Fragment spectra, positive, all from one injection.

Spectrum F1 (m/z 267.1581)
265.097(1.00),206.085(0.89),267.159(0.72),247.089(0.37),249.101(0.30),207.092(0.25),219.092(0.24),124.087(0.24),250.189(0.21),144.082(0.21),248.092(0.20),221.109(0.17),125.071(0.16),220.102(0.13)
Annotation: Small ions: 124.087 C6H10N3+. No confident formula. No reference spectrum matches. RT 234 s.

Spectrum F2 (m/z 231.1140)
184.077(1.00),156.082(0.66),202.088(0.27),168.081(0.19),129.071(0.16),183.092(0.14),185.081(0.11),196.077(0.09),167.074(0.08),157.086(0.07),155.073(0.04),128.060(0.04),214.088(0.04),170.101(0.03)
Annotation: Neutral losses: C2H5NO2 to 156.082. Tentative formulas, best first: C13H15N2O2+, score 0.78. If right, neutral C13H14N2O2, [M+H]+. Assuming C13H15N2O2+: peaks explained: 196.077 C13H10NO+, 184.077 C12H10NO+, 183.092 C12H11N2+, 168.081 C12H10N+, 156.082 C11H10N+, 129.071 C10H9+. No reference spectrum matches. RT 185 s.

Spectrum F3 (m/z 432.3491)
414.338(1.00) <C27H44NO2+ (H2O lost)>,415.341(0.32),112.076(0.11) <C6H10NO+>,416.343(0.04),273.223(0.04) <C19H29O+>,271.061(0.04),161.134(0.03),255.210(0.03),412.319(0.02),430.333(0.02),124.113(0.02),84.082(0.02),274.224(0.01),396.333(0.01)
Annotation: Tentatively CC1CNC2C(C)C3C(CC4C5CCC6CC(O)CCC6(C)C5CCC43C)OC2(O)C1 or a related isomer (C27H45NO3, [M+H]+). Likely class: Steroids and steroid derivatives. Estimated probability 0.51. RT 244 s.
Structure candidates for C27H45NO3 [M+H]+, most likely first: CC1CNC2C(C)C3C(CC4C5CCC6CC(O)CCC6(C)C5CCC43C)OC2(O)C1: 0.35 | CC1CNC2(CC1O)OC1CC3C4CCC5CC(O)CCC5(C)C4CCC3(C)C1C2C: 0.06 | Peimine, CC1CCC2N(C1)CC1C3CC4C(CC(O)C5CC(O)CCC54C)C3CCC1C2(C)O: 0.03 | not listed: 0.56

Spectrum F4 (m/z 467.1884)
467.190(1.00),287.110(0.92) <C11H20NaO7+>,185.041(0.18),288.112(0.12),206.080(0.08),231.117(0.06),105.034(0.05) <C7H5O+>,266.150(0.05),285.125(0.05),465.188(0.05),259.062(0.05),123.055(0.04),449.174(0.04),447.182(0.04)
Annotation: C21H32NaO10+; most likely C21H32O10 as [M+Na]+. No structure assigned. A better scan would help confirm this. Estimated probability 0.73. RT 108 s.

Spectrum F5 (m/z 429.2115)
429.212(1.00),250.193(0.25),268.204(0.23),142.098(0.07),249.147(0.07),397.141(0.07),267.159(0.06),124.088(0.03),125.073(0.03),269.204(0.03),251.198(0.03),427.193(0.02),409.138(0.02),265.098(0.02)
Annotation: Neutral losses: C6H10O5 to 267.159, C6H12O6 to 249.147. Small ions: 142.098 C6H12N3O+. No confident formula. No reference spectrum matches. RT 220 s.

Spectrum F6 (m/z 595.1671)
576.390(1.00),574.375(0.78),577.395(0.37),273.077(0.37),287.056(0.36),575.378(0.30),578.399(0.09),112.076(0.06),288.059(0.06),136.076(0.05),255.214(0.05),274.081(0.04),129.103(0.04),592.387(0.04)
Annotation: Tentative composition C27H31O15+. Much of the strong signal is not assigned to this ion. RT 238 s.

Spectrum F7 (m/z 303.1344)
195.092(1.00) <C13H11N2+>,285.124(0.37) <C16H17N2O3+ (H2O lost)>,196.096(0.14),207.092(0.11) <C14H11N2+ (C2H8O4 lost)>,286.126(0.06),303.134(0.05) <C16H19N2O4+ precursor>,225.103(0.05) <C14H13N2O+ (C2H6O3 lost)>,224.095(0.04),206.084(0.04),241.097(0.04),267.113(0.04),182.084(0.03),208.099(0.03),249.103(0.02)
Annotation: [M+H]+ of C16H18N2O4; best candidate, uncertain: Aspergillspin B, OCC(O)C(O)CC(O)c1nccc2c1[nH]c1ccccc12. Likely class: Harmala alkaloids. Estimated probability 0.63. RT 143 s.
Structure candidates for C16H18N2O4 [M+H]+, most likely first: Aspergillspin B, OCC(O)C(O)CC(O)c1nccc2c1[nH]c1ccccc12: 0.63 | not listed: 0.37

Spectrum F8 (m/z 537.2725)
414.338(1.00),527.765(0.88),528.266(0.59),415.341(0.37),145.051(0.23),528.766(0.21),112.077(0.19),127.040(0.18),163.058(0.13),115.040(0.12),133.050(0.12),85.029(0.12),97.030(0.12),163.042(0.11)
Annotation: Small ions: 133.050 C5H9O4+, 127.040 C6H7O3+, 115.040 C5H7O3+, 85.029 C4H5O2+. No confident formula. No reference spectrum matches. RT 245 s.

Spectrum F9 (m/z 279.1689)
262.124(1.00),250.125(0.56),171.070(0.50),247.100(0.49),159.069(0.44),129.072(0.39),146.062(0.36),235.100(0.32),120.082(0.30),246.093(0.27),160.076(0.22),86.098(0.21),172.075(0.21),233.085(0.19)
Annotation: Tentative composition C13H24N2NaO3+. Another ion of the same compound would help confirm this. Much of the strong signal is not assigned to this ion. RT 211 s.

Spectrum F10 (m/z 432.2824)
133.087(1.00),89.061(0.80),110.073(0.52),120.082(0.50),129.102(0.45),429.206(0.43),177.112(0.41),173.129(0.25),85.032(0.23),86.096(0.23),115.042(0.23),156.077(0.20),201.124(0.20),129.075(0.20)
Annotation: Tentative composition C18H42NO10+. A better scan would help confirm this. RT 210 s.

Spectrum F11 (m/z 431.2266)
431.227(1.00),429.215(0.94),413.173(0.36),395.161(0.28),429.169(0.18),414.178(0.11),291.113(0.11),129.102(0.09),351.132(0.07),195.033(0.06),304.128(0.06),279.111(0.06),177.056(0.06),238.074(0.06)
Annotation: No confident formula. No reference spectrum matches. RT 214 s.

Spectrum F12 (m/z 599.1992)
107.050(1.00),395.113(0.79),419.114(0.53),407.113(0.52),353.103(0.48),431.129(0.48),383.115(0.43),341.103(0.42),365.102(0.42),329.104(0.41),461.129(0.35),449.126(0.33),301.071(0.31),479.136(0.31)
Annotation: Small ions: 107.050 C7H7O+. No confident formula. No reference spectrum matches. RT 229 s.

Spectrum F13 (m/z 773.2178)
303.052(1.00) <C15H11O7+>,465.105(0.44) <C21H21O12+>,304.055(0.17),466.110(0.10),305.057(0.03),129.056(0.02),467.110(0.02),85.029(0.02),627.159(0.02),145.049(0.01)
Annotation: Tentatively CC1OC(OCC2OC(Oc3cc(O)c4c(=O)c(OC5OC(CO)C(O)C(O)C5O)c(-c5ccc(O)c(O)c5)oc4c3)C(O)C(O)C2O)C(O)C(O)C1O or a related isomer (C33H40O21, [M+H]+). Likely class: Flavonoids. Estimated probability 0.53. RT 189 s.

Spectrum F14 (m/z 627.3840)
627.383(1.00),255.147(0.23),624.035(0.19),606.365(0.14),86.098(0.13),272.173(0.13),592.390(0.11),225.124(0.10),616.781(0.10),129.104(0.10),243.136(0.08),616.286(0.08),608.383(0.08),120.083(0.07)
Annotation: Tentative composition C28H51N8O8+. A better scan would help confirm this. RT 232 s.

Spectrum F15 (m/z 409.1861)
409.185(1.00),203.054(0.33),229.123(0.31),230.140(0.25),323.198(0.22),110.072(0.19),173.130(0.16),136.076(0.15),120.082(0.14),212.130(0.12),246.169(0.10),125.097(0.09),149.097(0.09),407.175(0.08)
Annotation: Neutral losses: C6H12O6 to 229.123. Small ions: 149.097 C10H13O+, 136.076 C8H10NO+, 125.097 C8H13O+, 120.082 C8H10N+. Often a marker: 136.076 (tyrosine immonium), 120.082 (phenylalanine immonium); isomers are possible. No confident formula. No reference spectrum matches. RT 193 s.

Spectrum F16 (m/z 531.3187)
293.187(1.00) <C16H25N2O3+>,222.113(0.96) <C12H16NO3+>,531.318(0.53) <C28H43N4O6+ precursor>,223.116(0.17),294.188(0.13),177.055(0.08) <C10H9O3+>,165.057(0.04),163.037(0.04),267.120(0.03),219.020(0.03),514.293(0.03),145.051(0.03),123.041(0.03),321.101(0.03)
Annotation: Likely Kukoamine A, O=C(CCc1ccc(O)c(O)c1)NCCCNCCCCNCCCNC(=O)CCc1ccc(O)c(O)c1 (C28H42N4O6, [M+H]+). Likely class: Phenols. Estimated probability 0.82. RT 110 s.
Structure candidates for C28H42N4O6 [M+H]+, most likely first: Kukoamine A, O=C(CCc1ccc(O)c(O)c1)NCCCNCCCCNCCCNC(=O)CCc1ccc(O)c(O)c1: 0.82 | Kukoamine B, NCCCN(CCCCNCCCNC(=O)CCc1ccc(O)c(O)c1)C(=O)CCc1ccc(O)c(O)c1: 0.14 | not listed: 0.04

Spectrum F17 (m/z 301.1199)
283.110(1.00),211.088(0.86) <C13H11N2O+ (C3H6O3 lost)>,185.072(0.57) <C11H9N2O+>,239.083(0.35) <C14H11N2O2+ (C2H6O2 lost)>,247.087(0.19) <C16H11N2O+ (3 H2O lost)>,167.062(0.18) <C11H7N2+>,265.097(0.15) <C16H13N2O2+ (2 H2O lost)>,284.112(0.15),222.080(0.13) <C14H10N2O+•>,237.104(0.11) <C15H13N2O+ (CH2O2 + H2O lost)>,235.086(0.11) <C12H13NO4+•>,212.090(0.11),223.089(0.10),207.093(0.09) <C14H11N2+ (C2H6O4 lost)>
Annotation: The ion is C16H17N2O4+. Likely class: Harmala alkaloids. Estimated probability 1.00. RT 200 s.

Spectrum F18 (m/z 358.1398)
156.081(1.00) <C11H10N+>,163.039(0.45) <C9H7O3+>,137.060(0.36) <C8H9O2+>,229.098(0.22) <C13H13N2O2+>,168.082(0.18) <C12H10N+>,164.042(0.18),183.092(0.14) <C12H11N2+>,135.046(0.11),285.122(0.10),157.088(0.10),145.028(0.09) <C9H5O2+>,146.029(0.07),129.069(0.07),144.080(0.07) <C10H10N+>
Annotation: Tentative composition C18H20N3O5+. Estimated probability 0.59. RT 145 s.

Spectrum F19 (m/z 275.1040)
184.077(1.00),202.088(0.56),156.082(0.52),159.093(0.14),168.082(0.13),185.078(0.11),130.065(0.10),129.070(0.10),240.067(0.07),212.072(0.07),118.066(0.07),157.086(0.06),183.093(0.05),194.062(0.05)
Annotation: Tentative formulas, best first: C14H15N2O4+, score 0.80. If right, neutral C14H14N2O4, [M+H]+. Assuming C14H15N2O4+: assigned ions: 240.067 C14H10NO3+, 212.072 C13H10NO2+, 202.088 C12H12NO2+, 194.062 C13H8NO+, 184.077 C12H10NO+, 183.093 C12H11N2+, 168.082 C12H10N+, 159.093 C10H11N2+, 156.082 C11H10N+, 130.065 C9H8N+, 129.070 C10H9+, 118.066 C8H8N+. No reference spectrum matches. RT 182 s.

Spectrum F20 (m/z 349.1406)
254.082(1.00) <C15H12NO3+ (C2H9NO3 lost)>,331.130(0.65) <C17H19N2O5+ (H2O lost)>,208.077(0.55) <C14H10NO+>,230.118(0.34) <C14H16NO2+>,236.071(0.30) <C15H10NO2+>,180.082(0.29) <C13H10N+>,311.105(0.26),170.062(0.25),212.108(0.23) <C14H14NO+>,211.088(0.22) <C13H11N2O+>,156.081(0.20) <C11H10N+>,285.128(0.18),197.074(0.18),244.086(0.17) <C13H12N2O3+•>
Annotation: C17H21N2O6+; most likely C17H20N2O6 as [M+H]+. No structure assigned. Estimated probability 0.74. RT 177 s.

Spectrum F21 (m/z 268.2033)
124.088(1.00) <C6H10N3+>,125.072(0.95) <C6H9N2O+>,250.192(0.93) <C14H24N3O+ (H2O lost)>,142.098(0.61) <C6H12N3O+>,81.046(0.54) <C4H5N2+>,107.061(0.34) <C6H7N2+>,95.061(0.28) <C5H7N2+>,251.195(0.11),268.203(0.08) <C14H26N3O2+ precursor>,126.076(0.05),83.062(0.04),143.100(0.03),144.081(0.03),82.050(0.03)
Annotation: [M+H]+ of C14H25N3O2; best candidate, uncertain: CCCCCCCC(=O)NC(CO)Cc1cnc[nH]1. Likely class: Fatty Acyls. Estimated probability 0.64. RT 231 s.
Structure candidates for C14H25N3O2 [M+H]+, most likely first: CCCCCCCC(=O)NC(CO)Cc1cnc[nH]1: 0.64 | not listed: 0.36

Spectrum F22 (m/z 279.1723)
120.081(1.00) <C8H10N+>,262.123(0.47),250.124(0.39),86.097(0.36) <C5H12N+>,146.061(0.26) <C9H8NO+>,159.069(0.25) <C10H9NO+•>,260.097(0.25),171.069(0.25),129.070(0.18) <C10H9+>,247.098(0.16),166.086(0.13),172.073(0.12),103.054(0.12) <C8H7+>,168.080(0.11) <C9H12O3+•>
Annotation: Tentatively 2-[[(2S)-2-amino-3-phenylpropanoyl]amino]hexanoic acid, CCCCC(NC(=O)C(N)Cc1ccccc1)C(=O)O or a related isomer (C15H22N2O3, [M+H]+). Likely class: Carboxylic acids and derivatives. A better scan would help confirm this. Estimated probability 0.51. RT 210 s.

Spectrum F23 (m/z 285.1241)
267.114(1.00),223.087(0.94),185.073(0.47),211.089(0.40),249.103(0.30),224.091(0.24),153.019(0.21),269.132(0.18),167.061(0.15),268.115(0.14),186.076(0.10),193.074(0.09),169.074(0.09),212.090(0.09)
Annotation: Neutral losses: H2O to 267.114, 2 H2O to 249.103. No confident formula. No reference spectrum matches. RT 224 s.

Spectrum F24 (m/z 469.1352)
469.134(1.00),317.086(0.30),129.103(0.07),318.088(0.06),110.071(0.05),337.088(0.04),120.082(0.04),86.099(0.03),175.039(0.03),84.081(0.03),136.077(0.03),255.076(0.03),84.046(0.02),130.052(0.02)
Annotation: Small ions: 136.077 C8H10NO+, 129.103 C6H13N2O+, 120.082 C8H10N+, 84.081 C5H10N+. No confident formula. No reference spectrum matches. RT 202 s.

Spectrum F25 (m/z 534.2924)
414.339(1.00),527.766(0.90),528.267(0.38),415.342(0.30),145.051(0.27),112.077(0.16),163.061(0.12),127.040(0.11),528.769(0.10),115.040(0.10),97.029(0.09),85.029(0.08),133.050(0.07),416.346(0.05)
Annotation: Tentative composition C25H44NO11+. Much of the strong signal is not assigned to this ion. RT 241 s.

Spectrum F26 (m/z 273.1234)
195.092(1.00) <C13H11N2+ (C2H6O3 lost)>,196.096(0.13),255.112(0.12),198.091(0.05),206.086(0.04),147.046(0.04),207.090(0.04),209.106(0.03),107.054(0.03),237.110(0.03),197.065(0.03)
Annotation: Tentative composition C15H17N2O3+. Another ion of the same compound would help confirm this. Estimated probability 0.53. RT 171 s.

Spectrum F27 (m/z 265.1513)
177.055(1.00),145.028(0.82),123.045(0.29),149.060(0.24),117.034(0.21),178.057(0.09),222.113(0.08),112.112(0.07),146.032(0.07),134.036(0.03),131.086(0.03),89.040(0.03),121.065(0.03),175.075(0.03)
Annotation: Small ions: 112.112 C7H14N+. No confident formula. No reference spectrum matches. RT 113 s.

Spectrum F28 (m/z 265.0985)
206.085(1.00) <C14H10N2+•>,265.098(0.98) <C16H13N2O2+ precursor>,247.088(0.41) <C16H11N2O+ (H2O lost)>,207.091(0.29),219.093(0.26) <C15H11N2+ (CH2O2 lost)>,185.072(0.12) <C11H9N2O+ (C5H4O lost)>,248.093(0.10),235.088(0.10) <C15H11N2O+ (CH2O lost)>,167.061(0.09) <C11H7N2+ (C5H6O2 lost)>,220.097(0.05),208.096(0.04),205.077(0.03),209.108(0.02),168.066(0.02)
Annotation: Likely Perlolyrine, OCc1ccc(-c2nccc3c2[nH]c2ccccc23)o1 (C16H12N2O2, [M+H]+). Estimated probability 0.74. RT 236 s.
Structure candidates for C16H12N2O2 [M+H]+, most likely first: Perlolyrine, OCc1ccc(-c2nccc3c2[nH]c2ccccc23)o1: 0.74 | not listed: 0.26

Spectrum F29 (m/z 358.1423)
156.082(1.00) <C11H10N+>,229.100(0.25),183.092(0.16) <C12H11N2+>,168.081(0.15) <C12H10N+>,285.126(0.12) <C16H17N2O3+ (C2H3NO2 lost)>,157.086(0.11),295.110(0.06) <C17H15N2O3+ (CH5NO2 lost)>,177.056(0.05),145.029(0.05) <C9H5O2+>,146.061(0.04),129.069(0.04),249.098(0.03),230.099(0.03),158.095(0.03)
Annotation: Tentative composition C18H20N3O5+. Estimated probability 0.59. RT 198 s.

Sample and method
Source given for the study: food metagenome
Acquired on: maXis
Setting: solid material, frozen
Food category: food_source_plant
Material: Tomato_catsup
Method: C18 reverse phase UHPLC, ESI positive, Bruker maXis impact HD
Extract: ethanol-water (19:1)
Data set: GFOP - Food - Beverage - Data set 1
